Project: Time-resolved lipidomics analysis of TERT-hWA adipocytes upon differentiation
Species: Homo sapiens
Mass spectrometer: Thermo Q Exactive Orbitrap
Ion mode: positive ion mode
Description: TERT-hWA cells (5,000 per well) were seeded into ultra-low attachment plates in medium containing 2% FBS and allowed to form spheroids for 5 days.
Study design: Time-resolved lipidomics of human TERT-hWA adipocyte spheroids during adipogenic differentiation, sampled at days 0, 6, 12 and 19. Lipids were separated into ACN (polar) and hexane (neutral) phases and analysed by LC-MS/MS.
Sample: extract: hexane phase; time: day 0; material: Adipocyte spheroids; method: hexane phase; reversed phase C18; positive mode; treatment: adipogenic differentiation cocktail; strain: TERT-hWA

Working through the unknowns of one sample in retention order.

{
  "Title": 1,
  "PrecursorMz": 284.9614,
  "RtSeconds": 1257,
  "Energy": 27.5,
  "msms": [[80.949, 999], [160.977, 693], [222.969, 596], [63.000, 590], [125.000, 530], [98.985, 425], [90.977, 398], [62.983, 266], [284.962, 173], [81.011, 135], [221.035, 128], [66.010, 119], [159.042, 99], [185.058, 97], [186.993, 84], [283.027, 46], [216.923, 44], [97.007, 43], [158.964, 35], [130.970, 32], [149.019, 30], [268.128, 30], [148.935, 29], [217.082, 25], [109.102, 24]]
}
Best structure, with high confidence: Tris(2-chloroethyl) phosphate, O=P(OCCCl)(OCCCl)OCCCl (C6H12Cl3O4P, [M+H]+). The spectrum may be mixed.

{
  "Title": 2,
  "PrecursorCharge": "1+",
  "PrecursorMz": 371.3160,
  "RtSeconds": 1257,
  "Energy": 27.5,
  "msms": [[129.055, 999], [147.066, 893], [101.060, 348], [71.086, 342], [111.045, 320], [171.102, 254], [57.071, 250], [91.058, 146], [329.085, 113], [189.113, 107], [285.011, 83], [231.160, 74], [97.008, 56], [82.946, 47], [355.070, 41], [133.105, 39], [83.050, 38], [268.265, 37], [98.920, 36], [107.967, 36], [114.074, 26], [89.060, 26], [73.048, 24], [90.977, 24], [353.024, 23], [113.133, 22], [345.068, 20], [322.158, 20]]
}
[M+H]+ of C22H42O4; best candidate, uncertain: Di(2-ethylhexyl) adipate, CCCCC(CC)COC(=O)CCCCC(=O)OCC(CC)CCCC. Likely class: Fatty Acyls.
Structure candidates for C22H42O4 [M+H]+, most likely first: Di(2-ethylhexyl) adipate, CCCCC(CC)COC(=O)CCCCC(=O)OCC(CC)CCCC: 67% | Dioctyl adipate, CCCCCCCCOC(=O)CCCCC(=O)OCCCCCCCC: 8% | not listed: 25%
Peak formulas, by exact mass: 57.071 C4H9+ | 71.086 C5H11+ | 101.060 C5H9O2+ | 111.045 C6H7O2+ | 129.055 C6H9O3+ | 147.066 C6H11O4+ | 171.102 C9H15O3+ | 189.113 C9H17O4+ | 231.160 C12H23O4+

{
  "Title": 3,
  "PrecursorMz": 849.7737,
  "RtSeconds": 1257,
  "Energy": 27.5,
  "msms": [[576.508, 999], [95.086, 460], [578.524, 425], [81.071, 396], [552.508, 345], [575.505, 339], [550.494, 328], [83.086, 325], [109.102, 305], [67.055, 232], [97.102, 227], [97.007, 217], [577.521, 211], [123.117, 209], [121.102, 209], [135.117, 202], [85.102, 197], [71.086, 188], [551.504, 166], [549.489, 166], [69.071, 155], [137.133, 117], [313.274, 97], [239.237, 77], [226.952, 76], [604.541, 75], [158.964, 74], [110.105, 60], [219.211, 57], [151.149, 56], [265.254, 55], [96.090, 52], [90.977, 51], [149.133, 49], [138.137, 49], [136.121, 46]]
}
The ion is C53H102NO6+. Likely class: Glycerolipids. What was isolated is the M+1 isotope of that ion.

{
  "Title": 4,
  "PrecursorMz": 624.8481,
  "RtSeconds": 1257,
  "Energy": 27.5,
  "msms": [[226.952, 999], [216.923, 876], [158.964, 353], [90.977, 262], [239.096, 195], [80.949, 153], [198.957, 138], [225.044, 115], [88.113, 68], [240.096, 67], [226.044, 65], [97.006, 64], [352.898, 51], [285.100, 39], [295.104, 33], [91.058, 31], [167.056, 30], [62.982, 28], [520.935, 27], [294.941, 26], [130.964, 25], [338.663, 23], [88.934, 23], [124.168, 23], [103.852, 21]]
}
Reads as inorganic or metal-containing ion.

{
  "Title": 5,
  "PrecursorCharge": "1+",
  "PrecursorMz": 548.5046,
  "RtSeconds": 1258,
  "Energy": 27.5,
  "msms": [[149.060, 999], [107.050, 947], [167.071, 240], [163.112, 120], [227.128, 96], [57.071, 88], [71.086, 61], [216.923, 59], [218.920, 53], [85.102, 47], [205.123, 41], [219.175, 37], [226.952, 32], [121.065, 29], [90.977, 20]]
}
Likely Irganox 1076, CCCCCCCCCCCCCCCCCCOC(=O)CCc1cc(C(C)(C)C)c(O)c(C(C)(C)C)c1 or a close isomer (C35H62O3, [M+NH4]+). Likely class: Fatty Acyls.
Structure candidates for C35H62O3 [M+NH4]+, most likely first: Irganox 1076, CCCCCCCCCCCCCCCCCCOC(=O)CCc1cc(C(C)(C)C)c(O)c(C(C)(C)C)c1: 83% | not listed: 17%
Peak formulas, by exact mass: 57.071 C4H9+ | 71.086 C5H11+ | 85.102 C6H13+ | 107.050 C7H7O+ | 149.060 C9H9O2+ | 163.112 C11H15O+ | 167.071 C9H11O3+ | 205.123 C13H17O2+

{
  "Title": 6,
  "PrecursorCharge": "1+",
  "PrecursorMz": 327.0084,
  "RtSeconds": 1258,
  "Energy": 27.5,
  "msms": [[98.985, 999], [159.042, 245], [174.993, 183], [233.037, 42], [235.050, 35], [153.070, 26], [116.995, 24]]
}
Ion formula probably C9H19Cl3O4P+.

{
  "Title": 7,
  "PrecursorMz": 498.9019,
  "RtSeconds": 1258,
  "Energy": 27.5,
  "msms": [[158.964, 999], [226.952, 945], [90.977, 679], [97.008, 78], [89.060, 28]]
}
Probably not a sample metabolite as such: salt cluster ion, C7H3O10F6Na6+.

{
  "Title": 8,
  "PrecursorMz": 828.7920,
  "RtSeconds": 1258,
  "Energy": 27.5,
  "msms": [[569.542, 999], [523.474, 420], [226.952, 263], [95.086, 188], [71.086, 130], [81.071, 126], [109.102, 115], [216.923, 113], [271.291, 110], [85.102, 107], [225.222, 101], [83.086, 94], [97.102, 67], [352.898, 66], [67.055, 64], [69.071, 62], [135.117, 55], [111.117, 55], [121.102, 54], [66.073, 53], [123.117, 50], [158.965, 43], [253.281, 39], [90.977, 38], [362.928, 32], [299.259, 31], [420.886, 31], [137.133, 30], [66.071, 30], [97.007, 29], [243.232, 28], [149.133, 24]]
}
Fragments with one fitting formula: 135.117 C10H15+, 123.117 C9H15+, 121.102 C9H13+, 111.117 C8H15+, 109.102 C8H13+, 97.102 C7H13+, 95.086 C7H11+.

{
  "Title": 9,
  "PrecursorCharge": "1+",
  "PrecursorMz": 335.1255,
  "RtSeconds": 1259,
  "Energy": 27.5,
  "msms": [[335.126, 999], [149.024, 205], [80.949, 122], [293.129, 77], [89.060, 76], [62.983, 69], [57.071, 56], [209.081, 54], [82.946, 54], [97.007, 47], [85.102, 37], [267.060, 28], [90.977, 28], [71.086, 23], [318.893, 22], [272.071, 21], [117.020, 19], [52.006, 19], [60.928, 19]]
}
The ion is C19H20NaO4+. This ion alone may not settle the call.

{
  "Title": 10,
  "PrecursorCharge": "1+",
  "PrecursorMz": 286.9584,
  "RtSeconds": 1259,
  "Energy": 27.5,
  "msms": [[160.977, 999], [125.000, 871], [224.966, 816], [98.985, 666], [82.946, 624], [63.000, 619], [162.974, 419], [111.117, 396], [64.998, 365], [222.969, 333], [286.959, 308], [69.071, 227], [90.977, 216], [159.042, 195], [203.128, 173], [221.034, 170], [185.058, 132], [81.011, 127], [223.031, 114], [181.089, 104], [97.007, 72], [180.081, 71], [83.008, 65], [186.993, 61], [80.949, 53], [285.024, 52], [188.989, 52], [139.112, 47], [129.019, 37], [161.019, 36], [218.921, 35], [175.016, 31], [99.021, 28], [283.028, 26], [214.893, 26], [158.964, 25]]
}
Best structure, with high confidence: Tris(2-chloroethyl) phosphate, O=P(OCCCl)(OCCCl)OCCCl (C6H12Cl3O4P, [M+H]+). What was isolated is the M+2 isotope of that ion.

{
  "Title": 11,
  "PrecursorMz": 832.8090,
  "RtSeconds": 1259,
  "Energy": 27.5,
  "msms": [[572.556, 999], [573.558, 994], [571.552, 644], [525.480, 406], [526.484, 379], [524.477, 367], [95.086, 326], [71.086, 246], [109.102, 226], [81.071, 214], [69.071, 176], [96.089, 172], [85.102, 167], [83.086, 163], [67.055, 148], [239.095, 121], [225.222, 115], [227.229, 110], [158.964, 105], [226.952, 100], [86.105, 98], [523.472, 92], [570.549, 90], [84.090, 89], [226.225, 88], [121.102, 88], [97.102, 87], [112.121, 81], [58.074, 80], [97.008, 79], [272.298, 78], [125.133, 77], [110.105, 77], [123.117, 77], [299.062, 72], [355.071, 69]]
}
Fragments with one fitting formula: 125.133 C9H17+, 123.117 C9H15+, 121.102 C9H13+, 109.102 C8H13+, 97.102 C7H13+, 95.086 C7H11+, 85.102 C6H13+, 83.086 C6H11+, 81.071 C6H9+.

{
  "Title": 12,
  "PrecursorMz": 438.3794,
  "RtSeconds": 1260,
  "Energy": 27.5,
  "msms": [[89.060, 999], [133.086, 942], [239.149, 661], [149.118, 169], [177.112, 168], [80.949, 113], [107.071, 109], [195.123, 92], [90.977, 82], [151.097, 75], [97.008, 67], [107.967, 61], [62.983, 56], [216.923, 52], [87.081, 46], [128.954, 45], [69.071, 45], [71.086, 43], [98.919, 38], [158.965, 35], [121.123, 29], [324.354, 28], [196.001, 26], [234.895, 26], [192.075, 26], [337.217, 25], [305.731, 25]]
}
Likely formula C23H48O6 ([M+NH4]+, ion C23H52NO6+). Likely class: Organooxygen compounds.
Structure candidates for C23H48O6 [M+NH4]+, most likely first: 2-[2-[2-[2-(2-tridecoxyethoxy)ethoxy]ethoxy]ethoxy]ethanol, CCCCCCCCCCCCCOCCOCCOCCOCCOCCO: 13% | CCCCCCCCCCCC(C)OCCOCCOCCOCCOCCO (in silico): 8% | CCCCCCCC(CCCCC)OCCOCCOCCOCCOCCO: 3% | not listed: 76%
Peak formulas, by exact mass: 69.071 C5H9+ | 71.086 C5H11+ | 87.081 C5H11O+ | 107.071 C4H11O3+ | 149.118 C7H17O3+ | 151.097 C6H15O4+ | 195.123 C8H19O5+ | 239.149 C10H23O6+

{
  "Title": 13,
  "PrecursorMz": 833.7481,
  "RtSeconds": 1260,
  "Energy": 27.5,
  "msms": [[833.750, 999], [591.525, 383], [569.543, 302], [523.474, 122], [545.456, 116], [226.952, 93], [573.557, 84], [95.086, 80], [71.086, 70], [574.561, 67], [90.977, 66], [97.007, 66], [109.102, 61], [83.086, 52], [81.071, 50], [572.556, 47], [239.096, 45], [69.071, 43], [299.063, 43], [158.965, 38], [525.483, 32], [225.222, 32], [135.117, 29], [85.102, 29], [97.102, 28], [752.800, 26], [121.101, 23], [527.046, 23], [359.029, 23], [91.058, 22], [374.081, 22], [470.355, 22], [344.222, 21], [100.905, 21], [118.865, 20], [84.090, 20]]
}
Fragments with one fitting formula: 135.117 C10H15+, 121.101 C9H13+, 109.102 C8H13+.

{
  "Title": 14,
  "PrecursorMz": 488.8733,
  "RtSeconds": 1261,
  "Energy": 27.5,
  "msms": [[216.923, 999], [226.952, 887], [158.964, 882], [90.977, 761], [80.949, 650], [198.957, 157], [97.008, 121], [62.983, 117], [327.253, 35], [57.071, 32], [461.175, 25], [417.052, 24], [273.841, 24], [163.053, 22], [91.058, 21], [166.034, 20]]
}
Reads as inorganic or metal-containing ion.

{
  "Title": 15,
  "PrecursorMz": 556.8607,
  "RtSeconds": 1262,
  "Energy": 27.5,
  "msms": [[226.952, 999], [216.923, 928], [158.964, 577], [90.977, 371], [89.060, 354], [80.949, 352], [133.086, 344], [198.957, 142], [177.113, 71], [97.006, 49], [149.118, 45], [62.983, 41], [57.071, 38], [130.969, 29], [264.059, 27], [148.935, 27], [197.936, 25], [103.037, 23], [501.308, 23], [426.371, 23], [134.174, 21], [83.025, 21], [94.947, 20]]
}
Reads as inorganic or metal-containing ion.

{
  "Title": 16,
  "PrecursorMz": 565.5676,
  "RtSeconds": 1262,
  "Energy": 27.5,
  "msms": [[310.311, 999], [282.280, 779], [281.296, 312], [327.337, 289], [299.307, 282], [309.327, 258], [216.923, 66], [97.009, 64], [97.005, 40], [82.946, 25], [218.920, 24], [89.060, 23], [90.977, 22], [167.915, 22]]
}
Likely N-[2-(hexadecanoylamino)ethyl]octadecanamide, CCCCCCCCCCCCCCCCCC(=O)NCCNC(=O)CCCCCCCCCCCCCCC or a close isomer (C36H72N2O2, [M+H]+). Likely class: Fatty Acyls.
Structure candidates for C36H72N2O2 [M+H]+, most likely first: N-[2-(hexadecanoylamino)ethyl]octadecanamide, CCCCCCCCCCCCCCCCCC(=O)NCCNC(=O)CCCCCCCCCCCCCCC: 73% | not listed: 27%
Peak formulas, by exact mass: 281.296 C18H37N2+ | 282.280 C18H36NO+ | 299.307 C18H39N2O+ | 309.327 C20H41N2+ | 310.311 C20H40NO+ | 327.337 C20H43N2O+
